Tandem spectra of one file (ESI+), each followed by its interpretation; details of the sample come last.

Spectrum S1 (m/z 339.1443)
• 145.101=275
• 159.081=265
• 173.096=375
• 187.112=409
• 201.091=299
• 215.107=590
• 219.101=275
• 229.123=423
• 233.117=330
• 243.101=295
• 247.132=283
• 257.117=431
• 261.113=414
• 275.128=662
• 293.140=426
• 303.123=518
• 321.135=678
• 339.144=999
Ion C17H23O7+, likely [M+H]+ of C17H22O7; structure open. Estimated probability 0.94. Eluted at 289 s.
Annotated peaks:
- m/z 145.101 C11H13+
- m/z 159.081 C11H11O+
- m/z 173.096 C12H13O+
- m/z 187.112 C13H15O+
- m/z 201.091 C13H13O2+
- m/z 215.107 C14H15O2+
- m/z 219.101 C13H15O3+
- m/z 229.123 C15H17O2+
- m/z 233.117 C14H17O3+
- m/z 243.101 C15H15O3+
- m/z 247.132 C15H19O3+
- m/z 257.117 C16H17O3+
- m/z 261.113 C15H17O4+
- m/z 275.128 C16H19O4+
- m/z 293.140 C16H21O5+
- m/z 303.123 C17H19O5+
- m/z 339.144 C17H23O7+ precursor

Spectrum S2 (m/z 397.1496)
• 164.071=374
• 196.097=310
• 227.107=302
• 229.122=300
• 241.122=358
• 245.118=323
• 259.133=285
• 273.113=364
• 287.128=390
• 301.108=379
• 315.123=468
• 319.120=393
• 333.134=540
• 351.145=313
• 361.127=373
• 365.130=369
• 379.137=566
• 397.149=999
Ion C19H25O9+, likely [M+H]+ of C19H24O9; structure open. Estimated probability 0.94. Eluted at 286 s.
Annotated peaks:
- m/z 227.107 C15H15O2+
- m/z 229.122 C15H17O2+
- m/z 241.122 C16H17O2+
- m/z 245.118 C15H17O3+
- m/z 259.133 C16H19O3+
- m/z 273.113 C16H17O4+
- m/z 287.128 C17H19O4+
- m/z 301.108 C17H17O5+
- m/z 315.123 C18H19O5+
- m/z 333.134 C18H21O6+
- m/z 351.145 C18H23O7+
- m/z 397.149 C19H25O9+ precursor

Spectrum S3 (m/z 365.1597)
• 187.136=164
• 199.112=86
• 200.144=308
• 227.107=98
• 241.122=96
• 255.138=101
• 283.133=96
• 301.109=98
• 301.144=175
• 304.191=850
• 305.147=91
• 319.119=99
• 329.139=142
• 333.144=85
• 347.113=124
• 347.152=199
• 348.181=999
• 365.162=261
The ion is C19H25O7+. This scan alone may not settle the call. Eluted at 291 s.

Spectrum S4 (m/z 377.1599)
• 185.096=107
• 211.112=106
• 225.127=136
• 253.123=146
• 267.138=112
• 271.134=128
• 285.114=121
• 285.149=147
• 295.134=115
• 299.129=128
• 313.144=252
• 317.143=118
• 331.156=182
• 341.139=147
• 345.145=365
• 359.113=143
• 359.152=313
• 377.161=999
Ion C20H25O7+, likely [M+H]+ of C20H24O7; structure open. Estimated probability 0.84. Eluted at 298 s.
Annotated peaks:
- m/z 185.096 C13H13O+
- m/z 211.112 C15H15O+
- m/z 225.127 C16H17O+
- m/z 253.123 C17H17O2+
- m/z 267.138 C18H19O2+
- m/z 271.134 C17H19O3+
- m/z 285.149 C18H21O3+
- m/z 295.134 C19H19O3+
- m/z 313.144 C19H21O4+
- m/z 341.139 C20H21O5+
- m/z 377.161 C20H25O7+ precursor
Candidates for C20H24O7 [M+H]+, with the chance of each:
- Ailanthone, C=C1C(O)C2(O)OCC34C(CC5C(C)=CC(=O)C(O)C5(C)C23)OC(=O)CC14, p=0.16
- Shinjudilactone, CC1=CC(=O)C(O)C2(C)C1CC1OC(=O)CC3C(C)C4(O)C(=O)OCC13C42, p=0.04
- CC1C(=O)OC2CC34C5CC(C(C)(C)C)C36CC(=O)OC6OC4(C(=O)O5)C21, p=0.04
- none of these, p=0.76

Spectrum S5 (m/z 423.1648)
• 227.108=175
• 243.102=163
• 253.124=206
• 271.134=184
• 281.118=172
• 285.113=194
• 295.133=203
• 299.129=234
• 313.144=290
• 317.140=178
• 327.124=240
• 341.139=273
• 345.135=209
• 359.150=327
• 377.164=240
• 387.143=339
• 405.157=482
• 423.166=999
Ion C21H27O9+, likely [M+H]+ of C21H26O9; structure open. Likely class: Prenol lipids. Estimated probability 0.94. Eluted at 292 s.
Annotated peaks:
- m/z 227.108 C15H15O2+
- m/z 243.102 C15H15O3+
- m/z 271.134 C17H19O3+
- m/z 281.118 C18H17O3+
- m/z 285.113 C17H17O4+
- m/z 295.133 C19H19O3+
- m/z 299.129 C18H19O4+
- m/z 313.144 C19H21O4+
- m/z 327.124 C19H19O5+
- m/z 341.139 C20H21O5+
- m/z 359.150 C20H23O6+
- m/z 423.166 C21H27O9+ precursor

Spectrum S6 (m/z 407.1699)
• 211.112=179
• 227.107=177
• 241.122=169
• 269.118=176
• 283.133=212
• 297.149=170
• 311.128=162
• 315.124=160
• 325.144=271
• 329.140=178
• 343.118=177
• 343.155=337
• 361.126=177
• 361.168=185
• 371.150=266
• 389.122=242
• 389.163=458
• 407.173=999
Ion C21H27O8+, likely [M+H]+ of C21H26O8; structure open. Estimated probability 0.85. Eluted at 295 s.
Annotated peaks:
- m/z 211.112 C15H15O+
- m/z 227.107 C15H15O2+
- m/z 241.122 C16H17O2+
- m/z 269.118 C17H17O3+
- m/z 283.133 C18H19O3+
- m/z 297.149 C19H21O3+
- m/z 311.128 C19H19O4+
- m/z 315.124 C18H19O5+
- m/z 325.144 C20H21O4+
- m/z 343.118 C19H19O6+
- m/z 343.155 C20H23O5+
- m/z 371.150 C21H23O6+
- m/z 407.173 C21H27O8+ precursor

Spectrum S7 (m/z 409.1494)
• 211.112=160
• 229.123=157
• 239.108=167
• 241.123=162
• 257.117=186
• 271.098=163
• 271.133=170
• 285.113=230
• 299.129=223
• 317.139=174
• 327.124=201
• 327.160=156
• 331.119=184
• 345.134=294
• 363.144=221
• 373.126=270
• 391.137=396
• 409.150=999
Ion C20H25O9+, likely [M+H]+ of C20H24O9; structure open. Estimated probability 0.89. Eluted at 289 s.
Annotated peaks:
- m/z 211.112 C15H15O+
- m/z 229.123 C15H17O2+
- m/z 239.108 C16H15O2+
- m/z 241.123 C16H17O2+
- m/z 257.117 C16H17O3+
- m/z 271.133 C17H19O3+
- m/z 285.113 C17H17O4+
- m/z 299.129 C18H19O4+
- m/z 317.139 C18H21O5+
- m/z 327.124 C19H19O5+
- m/z 345.134 C19H21O6+
- m/z 363.144 C19H23O7+
- m/z 409.150 C20H25O9+ precursor

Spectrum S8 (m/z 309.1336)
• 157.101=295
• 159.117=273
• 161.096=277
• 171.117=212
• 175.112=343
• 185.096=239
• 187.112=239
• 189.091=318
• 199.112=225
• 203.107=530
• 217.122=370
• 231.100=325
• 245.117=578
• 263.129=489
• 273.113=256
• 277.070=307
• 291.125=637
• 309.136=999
Precursor loses 2 H2O to 273.113, CH2O2 to 263.129, CH2O2 + H2O to 245.117. By mass alone: 171.117 C13H15+, 159.117 C12H15+, 157.101 C12H13+. No confident formula. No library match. Eluted at 294 s.

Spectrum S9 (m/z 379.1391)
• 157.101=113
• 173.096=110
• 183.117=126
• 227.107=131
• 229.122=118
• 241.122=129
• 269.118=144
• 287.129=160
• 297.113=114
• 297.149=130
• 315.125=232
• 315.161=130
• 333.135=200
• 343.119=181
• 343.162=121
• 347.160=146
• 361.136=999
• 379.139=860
The ion is C19H23O8+. Eluted at 288 s.

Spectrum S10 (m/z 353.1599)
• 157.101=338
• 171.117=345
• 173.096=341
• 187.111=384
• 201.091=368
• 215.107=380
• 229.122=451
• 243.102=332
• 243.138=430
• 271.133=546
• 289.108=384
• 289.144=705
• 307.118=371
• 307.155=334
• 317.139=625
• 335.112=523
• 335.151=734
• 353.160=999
Ion C18H25O7+, likely [M+H]+ of C18H24O7; structure open. Estimated probability 0.83. Eluted at 300 s.
Annotated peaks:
- m/z 157.101 C12H13+
- m/z 171.117 C13H15+
- m/z 173.096 C12H13O+
- m/z 187.111 C13H15O+
- m/z 201.091 C13H13O2+
- m/z 215.107 C14H15O2+
- m/z 229.122 C15H17O2+
- m/z 243.102 C15H15O3+
- m/z 243.138 C16H19O2+
- m/z 271.133 C17H19O3+
- m/z 289.108 C16H17O5+
- m/z 289.144 C17H21O4+
- m/z 307.118 C16H19O6+
- m/z 307.155 C17H23O5+
- m/z 317.139 C18H21O5+
- m/z 353.160 C18H25O7+ precursor
Candidates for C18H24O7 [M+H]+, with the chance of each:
- CC1C(=O)OC2CC34C5CC(C(C)(C)C)C3C(O)OC4(C(=O)O5)C21O, p=0.09
- CC(O)C1OC(=O)CC2C1CC1OC(=O)C3(C)C(O)C4OC4C2(C)C13 (in silico), p=0.04
- none of these, p=0.87

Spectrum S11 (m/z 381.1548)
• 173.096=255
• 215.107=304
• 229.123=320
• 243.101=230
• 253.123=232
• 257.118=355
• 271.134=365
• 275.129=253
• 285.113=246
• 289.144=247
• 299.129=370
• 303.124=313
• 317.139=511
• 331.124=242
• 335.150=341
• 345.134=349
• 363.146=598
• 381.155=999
Ion C19H25O8+, likely [M+H]+ of C19H24O8; structure open. Estimated probability 0.93. Eluted at 299 s.
Annotated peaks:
- m/z 173.096 C12H13O+
- m/z 215.107 C14H15O2+
- m/z 229.123 C15H17O2+
- m/z 243.101 C15H15O3+
- m/z 253.123 C17H17O2+
- m/z 257.118 C16H17O3+
- m/z 271.134 C17H19O3+
- m/z 275.129 C16H19O4+
- m/z 285.113 C17H17O4+
- m/z 289.144 C17H21O4+
- m/z 299.129 C18H19O4+
- m/z 317.139 C18H21O5+
- m/z 335.150 C18H23O6+
- m/z 345.134 C19H21O6+
- m/z 381.155 C19H25O8+ precursor

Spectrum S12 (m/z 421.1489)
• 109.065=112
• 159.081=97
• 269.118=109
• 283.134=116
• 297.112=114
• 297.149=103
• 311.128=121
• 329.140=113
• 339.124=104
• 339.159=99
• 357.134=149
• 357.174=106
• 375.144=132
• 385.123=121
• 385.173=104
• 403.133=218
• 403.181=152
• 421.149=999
Ion formula probably C21H25O9+. This scan alone may not settle the call. Estimated probability 0.78. Eluted at 295 s.
Annotated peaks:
- m/z 109.065 C7H9O+
- m/z 159.081 C11H11O+
- m/z 269.118 C17H17O3+
- m/z 283.134 C18H19O3+
- m/z 297.112 C18H17O4+
- m/z 297.149 C19H21O3+
- m/z 311.128 C19H19O4+
- m/z 329.140 C19H21O5+
- m/z 357.134 C20H21O6+
- m/z 375.144 C20H23O7+
- m/z 421.149 C21H25O9+ precursor

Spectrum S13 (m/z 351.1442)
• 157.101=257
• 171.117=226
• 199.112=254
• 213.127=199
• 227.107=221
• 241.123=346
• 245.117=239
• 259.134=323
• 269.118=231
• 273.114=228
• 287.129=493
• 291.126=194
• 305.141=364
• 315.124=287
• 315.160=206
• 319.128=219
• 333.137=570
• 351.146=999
Ion C18H23O7+, likely [M+H]+ of C18H22O7; structure open. Estimated probability 0.97. Eluted at 287 s.
Annotated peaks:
- m/z 157.101 C12H13+
- m/z 171.117 C13H15+
- m/z 199.112 C14H15O+
- m/z 213.127 C15H17O+
- m/z 227.107 C15H15O2+
- m/z 241.123 C16H17O2+
- m/z 245.117 C15H17O3+
- m/z 259.134 C16H19O3+
- m/z 269.118 C17H17O3+
- m/z 287.129 C17H19O4+
- m/z 315.124 C18H19O5+
- m/z 351.146 C18H23O7+ precursor

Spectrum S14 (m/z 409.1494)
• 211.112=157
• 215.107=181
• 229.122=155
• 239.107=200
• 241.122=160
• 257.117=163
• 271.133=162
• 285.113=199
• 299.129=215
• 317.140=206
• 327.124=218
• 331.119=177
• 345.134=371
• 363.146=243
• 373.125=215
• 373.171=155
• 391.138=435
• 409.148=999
Ion C20H25O9+, likely [M+H]+ of C20H24O9; structure open. Estimated probability 0.94. Eluted at 295 s.
Annotated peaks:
- m/z 211.112 C15H15O+
- m/z 215.107 C14H15O2+
- m/z 229.122 C15H17O2+
- m/z 239.107 C16H15O2+
- m/z 241.122 C16H17O2+
- m/z 257.117 C16H17O3+
- m/z 271.133 C17H19O3+
- m/z 285.113 C17H17O4+
- m/z 299.129 C18H19O4+
- m/z 317.140 C18H21O5+
- m/z 327.124 C19H19O5+
- m/z 345.134 C19H21O6+
- m/z 409.148 C20H25O9+ precursor

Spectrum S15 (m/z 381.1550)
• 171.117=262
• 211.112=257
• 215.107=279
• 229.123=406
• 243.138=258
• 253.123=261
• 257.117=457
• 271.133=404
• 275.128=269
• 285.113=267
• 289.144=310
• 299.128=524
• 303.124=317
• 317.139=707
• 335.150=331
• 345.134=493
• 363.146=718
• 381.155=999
Ion C19H25O8+, likely [M+H]+ of C19H24O8; structure open. Estimated probability 0.95. Eluted at 293 s.
Annotated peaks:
- m/z 171.117 C13H15+
- m/z 211.112 C15H15O+
- m/z 215.107 C14H15O2+
- m/z 229.123 C15H17O2+
- m/z 243.138 C16H19O2+
- m/z 253.123 C17H17O2+
- m/z 257.117 C16H17O3+
- m/z 271.133 C17H19O3+
- m/z 275.128 C16H19O4+
- m/z 285.113 C17H17O4+
- m/z 289.144 C17H21O4+
- m/z 299.128 C18H19O4+
- m/z 317.139 C18H21O5+
- m/z 335.150 C18H23O6+
- m/z 345.134 C19H21O6+
- m/z 381.155 C19H25O8+ precursor

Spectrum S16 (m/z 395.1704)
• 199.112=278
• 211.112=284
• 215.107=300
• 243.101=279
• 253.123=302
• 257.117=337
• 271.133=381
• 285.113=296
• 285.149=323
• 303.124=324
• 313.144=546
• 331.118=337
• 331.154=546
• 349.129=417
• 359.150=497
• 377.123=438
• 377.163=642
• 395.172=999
Ion C20H27O8+, likely [M+H]+ of C20H26O8; structure open. Likely class: Prenol lipids. Estimated probability 0.96. Eluted at 297 s.
Annotated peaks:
- m/z 199.112 C14H15O+
- m/z 211.112 C15H15O+
- m/z 215.107 C14H15O2+
- m/z 243.101 C15H15O3+
- m/z 253.123 C17H17O2+
- m/z 257.117 C16H17O3+
- m/z 271.133 C17H19O3+
- m/z 285.113 C17H17O4+
- m/z 285.149 C18H21O3+
- m/z 303.124 C17H19O5+
- m/z 313.144 C19H21O4+
- m/z 331.118 C18H19O6+
- m/z 331.154 C19H23O5+
- m/z 349.129 C18H21O7+
- m/z 359.150 C20H23O6+
- m/z 395.172 C20H27O8+ precursor

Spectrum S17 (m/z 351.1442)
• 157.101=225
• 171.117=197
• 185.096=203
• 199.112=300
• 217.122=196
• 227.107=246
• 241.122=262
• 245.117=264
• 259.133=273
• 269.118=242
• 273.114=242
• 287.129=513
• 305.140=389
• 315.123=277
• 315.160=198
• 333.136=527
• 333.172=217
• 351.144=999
Ion formula probably C18H23O7+. Estimated probability 0.81. Eluted at 299 s.
Annotated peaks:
- m/z 157.101 C12H13+
- m/z 171.117 C13H15+
- m/z 185.096 C13H13O+
- m/z 199.112 C14H15O+
- m/z 217.122 C14H17O2+
- m/z 227.107 C15H15O2+
- m/z 241.122 C16H17O2+
- m/z 245.117 C15H17O3+
- m/z 259.133 C16H19O3+
- m/z 269.118 C17H17O3+
- m/z 287.129 C17H19O4+
- m/z 315.123 C18H19O5+
- m/z 351.144 C18H23O7+ precursor
Candidates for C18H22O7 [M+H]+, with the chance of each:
- CCc1oc(=O)cc2c1CC1OC(=O)C3(C)C(O)C(O)C(O)C2(C)C13, p=0.18
- none of these, p=0.82

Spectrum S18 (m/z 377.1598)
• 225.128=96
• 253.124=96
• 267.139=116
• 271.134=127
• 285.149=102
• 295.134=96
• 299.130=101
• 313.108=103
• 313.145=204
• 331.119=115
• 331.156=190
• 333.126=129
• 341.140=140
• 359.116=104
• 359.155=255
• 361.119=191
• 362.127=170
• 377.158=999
Ion C20H25O7+, likely [M+H]+ of C20H24O7; structure open. Estimated probability 0.78. Eluted at 290 s.
Annotated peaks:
- m/z 225.128 C16H17O+
- m/z 267.139 C18H19O2+
- m/z 271.134 C17H19O3+
- m/z 285.149 C18H21O3+
- m/z 295.134 C19H19O3+
- m/z 313.108 C18H17O5+
- m/z 313.145 C19H21O4+
- m/z 331.119 C18H19O6+
- m/z 341.140 C20H21O5+
- m/z 377.158 C20H25O7+ precursor

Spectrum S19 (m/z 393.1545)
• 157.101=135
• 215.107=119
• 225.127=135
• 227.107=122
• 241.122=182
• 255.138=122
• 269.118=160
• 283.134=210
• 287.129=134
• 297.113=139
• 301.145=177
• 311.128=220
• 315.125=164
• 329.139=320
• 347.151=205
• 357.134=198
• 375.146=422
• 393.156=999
The ion is C20H25O8+. Estimated probability 1.00. Eluted at 290 s.
Annotated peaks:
- m/z 157.101 C12H13+
- m/z 215.107 C14H15O2+
- m/z 225.127 C16H17O+
- m/z 227.107 C15H15O2+
- m/z 241.122 C16H17O2+
- m/z 255.138 C17H19O2+
- m/z 269.118 C17H17O3+
- m/z 283.134 C18H19O3+
- m/z 287.129 C17H19O4+
- m/z 297.113 C18H17O4+
- m/z 301.145 C18H21O4+
- m/z 311.128 C19H19O4+
- m/z 329.139 C19H21O5+
- m/z 357.134 C20H21O6+
- m/z 393.156 C20H25O8+ precursor

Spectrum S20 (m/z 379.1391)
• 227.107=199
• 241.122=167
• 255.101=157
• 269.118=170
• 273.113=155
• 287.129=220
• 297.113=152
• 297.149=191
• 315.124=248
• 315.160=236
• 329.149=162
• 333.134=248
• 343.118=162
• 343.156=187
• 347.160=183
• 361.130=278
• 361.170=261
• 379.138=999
The ion is C19H23O8+. Estimated probability 0.99. Eluted at 294 s.
Annotated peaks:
- m/z 227.107 C15H15O2+
- m/z 241.122 C16H17O2+
- m/z 255.101 C16H15O3+
- m/z 269.118 C17H17O3+
- m/z 297.113 C18H17O4+
- m/z 315.124 C18H19O5+
- m/z 333.134 C18H21O6+
- m/z 343.118 C19H19O6+
- m/z 379.138 C19H23O8+ precursor

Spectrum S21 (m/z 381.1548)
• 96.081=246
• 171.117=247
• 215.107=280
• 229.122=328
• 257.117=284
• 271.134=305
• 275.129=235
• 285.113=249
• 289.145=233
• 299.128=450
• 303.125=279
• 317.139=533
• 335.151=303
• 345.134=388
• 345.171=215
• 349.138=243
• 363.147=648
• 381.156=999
Ion C19H25O8+, likely [M+H]+ of C19H24O8; structure open. Estimated probability 0.96. Eluted at 287 s.
Annotated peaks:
- m/z 171.117 C13H15+
- m/z 215.107 C14H15O2+
- m/z 229.122 C15H17O2+
- m/z 257.117 C16H17O3+
- m/z 271.134 C17H19O3+
- m/z 275.129 C16H19O4+
- m/z 285.113 C17H17O4+
- m/z 289.145 C17H21O4+
- m/z 299.128 C18H19O4+
- m/z 317.139 C18H21O5+
- m/z 345.134 C19H21O6+
- m/z 381.156 C19H25O8+ precursor

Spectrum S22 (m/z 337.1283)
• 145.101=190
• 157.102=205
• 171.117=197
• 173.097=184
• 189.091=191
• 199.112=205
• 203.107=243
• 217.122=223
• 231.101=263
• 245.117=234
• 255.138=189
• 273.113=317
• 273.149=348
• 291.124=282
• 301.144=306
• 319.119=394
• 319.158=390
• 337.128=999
The ion is C17H21O7+. Estimated probability 0.98. Eluted at 291 s.
Annotated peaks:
- m/z 145.101 C11H13+
- m/z 157.102 C12H13+
- m/z 171.117 C13H15+
- m/z 173.097 C12H13O+
- m/z 189.091 C12H13O2+
- m/z 199.112 C14H15O+
- m/z 203.107 C13H15O2+
- m/z 217.122 C14H17O2+
- m/z 231.101 C14H15O3+
- m/z 245.117 C15H17O3+
- m/z 273.113 C16H17O4+
- m/z 291.124 C16H19O5+
- m/z 337.128 C17H21O7+ precursor

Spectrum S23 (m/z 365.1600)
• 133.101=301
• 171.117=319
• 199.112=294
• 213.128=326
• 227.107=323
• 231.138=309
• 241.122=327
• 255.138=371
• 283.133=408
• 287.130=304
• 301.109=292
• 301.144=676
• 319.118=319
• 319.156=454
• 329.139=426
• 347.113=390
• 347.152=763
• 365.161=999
Ion C19H25O7+, likely [M+H]+ of C19H24O7; structure open. Estimated probability 0.89. Eluted at 296 s.
Annotated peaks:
- m/z 133.101 C10H13+
- m/z 171.117 C13H15+
- m/z 199.112 C14H15O+
- m/z 213.128 C15H17O+
- m/z 227.107 C15H15O2+
- m/z 231.138 C15H19O2+
- m/z 241.122 C16H17O2+
- m/z 255.138 C17H19O2+
- m/z 283.133 C18H19O3+
- m/z 301.144 C18H21O4+
- m/z 319.118 C17H19O6+
- m/z 329.139 C19H21O5+
- m/z 365.161 C19H25O7+ precursor

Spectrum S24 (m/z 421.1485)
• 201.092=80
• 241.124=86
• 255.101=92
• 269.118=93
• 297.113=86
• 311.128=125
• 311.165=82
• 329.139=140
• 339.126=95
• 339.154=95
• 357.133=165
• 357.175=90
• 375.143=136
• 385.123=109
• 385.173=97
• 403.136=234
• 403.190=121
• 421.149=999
Ion formula probably C21H25O9+. Estimated probability 0.68. Eluted at 289 s.
Annotated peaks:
- m/z 201.092 C13H13O2+
- m/z 255.101 C16H15O3+
- m/z 269.118 C17H17O3+
- m/z 311.128 C19H19O4+
- m/z 329.139 C19H21O5+
- m/z 357.133 C20H21O6+
- m/z 375.143 C20H23O7+
- m/z 421.149 C21H25O9+ precursor

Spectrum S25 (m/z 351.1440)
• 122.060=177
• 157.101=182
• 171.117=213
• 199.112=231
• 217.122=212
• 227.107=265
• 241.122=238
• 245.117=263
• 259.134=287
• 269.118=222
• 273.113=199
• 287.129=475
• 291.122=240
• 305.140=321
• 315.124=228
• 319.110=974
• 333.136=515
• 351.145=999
Ion C18H23O7+, likely [M+H]+ of C18H22O7; structure open. Estimated probability 0.93. Eluted at 293 s.
Annotated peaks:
- m/z 157.101 C12H13+
- m/z 171.117 C13H15+
- m/z 199.112 C14H15O+
- m/z 217.122 C14H17O2+
- m/z 227.107 C15H15O2+
- m/z 241.122 C16H17O2+
- m/z 245.117 C15H17O3+
- m/z 259.134 C16H19O3+
- m/z 269.118 C17H17O3+
- m/z 287.129 C17H19O4+
- m/z 315.124 C18H19O5+
- m/z 351.145 C18H23O7+ precursor

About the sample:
Source given for the study: environmental samples
Instrument: Q Exactive
Study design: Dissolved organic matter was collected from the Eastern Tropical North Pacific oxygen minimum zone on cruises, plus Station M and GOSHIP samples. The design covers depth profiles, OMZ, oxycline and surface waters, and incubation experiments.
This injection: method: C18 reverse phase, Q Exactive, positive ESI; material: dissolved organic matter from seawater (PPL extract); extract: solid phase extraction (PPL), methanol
Study: Lab ETNP 2017 and 2018
Accession: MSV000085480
